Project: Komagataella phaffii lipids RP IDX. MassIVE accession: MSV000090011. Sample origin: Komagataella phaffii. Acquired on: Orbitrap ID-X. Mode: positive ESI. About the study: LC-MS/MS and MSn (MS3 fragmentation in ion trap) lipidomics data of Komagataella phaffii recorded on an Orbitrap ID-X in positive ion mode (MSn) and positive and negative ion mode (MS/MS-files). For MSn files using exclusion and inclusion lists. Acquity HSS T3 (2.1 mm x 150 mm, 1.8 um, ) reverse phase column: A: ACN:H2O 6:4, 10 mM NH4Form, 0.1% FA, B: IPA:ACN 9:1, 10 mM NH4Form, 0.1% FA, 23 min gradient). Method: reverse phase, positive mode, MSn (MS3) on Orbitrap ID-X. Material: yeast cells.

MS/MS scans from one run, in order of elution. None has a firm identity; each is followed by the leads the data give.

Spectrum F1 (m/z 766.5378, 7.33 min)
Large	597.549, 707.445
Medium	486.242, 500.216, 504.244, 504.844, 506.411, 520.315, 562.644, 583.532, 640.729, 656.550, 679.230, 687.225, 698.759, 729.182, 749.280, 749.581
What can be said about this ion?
Ion formula probably C43H77NO8P+.

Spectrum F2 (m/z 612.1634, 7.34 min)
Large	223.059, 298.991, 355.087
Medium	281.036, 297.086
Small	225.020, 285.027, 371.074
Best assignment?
Reads as siloxane background ion. This scan alone may not settle the call.

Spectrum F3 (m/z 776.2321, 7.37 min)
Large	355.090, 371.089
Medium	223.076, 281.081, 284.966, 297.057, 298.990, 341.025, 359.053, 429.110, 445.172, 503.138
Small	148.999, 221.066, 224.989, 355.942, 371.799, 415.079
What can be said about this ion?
Reads as siloxane background ion. This scan alone may not settle the call.

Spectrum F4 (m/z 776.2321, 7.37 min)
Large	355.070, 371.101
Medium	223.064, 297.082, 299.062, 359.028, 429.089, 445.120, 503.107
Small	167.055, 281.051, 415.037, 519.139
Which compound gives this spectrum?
Reads as siloxane background ion.

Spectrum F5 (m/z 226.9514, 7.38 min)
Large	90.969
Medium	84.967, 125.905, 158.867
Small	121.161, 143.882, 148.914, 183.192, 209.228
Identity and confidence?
Reads as inorganic or metal-containing ion.

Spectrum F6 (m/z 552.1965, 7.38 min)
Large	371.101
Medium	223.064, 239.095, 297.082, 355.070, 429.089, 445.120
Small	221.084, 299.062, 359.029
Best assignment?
Reads as siloxane background ion. This scan alone may not settle the call.

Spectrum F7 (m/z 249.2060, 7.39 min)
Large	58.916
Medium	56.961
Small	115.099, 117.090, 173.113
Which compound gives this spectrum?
Ion formula C13H29O4+; adduct and structure open. This scan alone may not settle the call. Much of the strong signal is not assigned to this ion.

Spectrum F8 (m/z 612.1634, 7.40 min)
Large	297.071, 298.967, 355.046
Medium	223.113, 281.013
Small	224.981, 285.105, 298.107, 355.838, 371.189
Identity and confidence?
Reads as siloxane background ion. This scan alone may not settle the call.
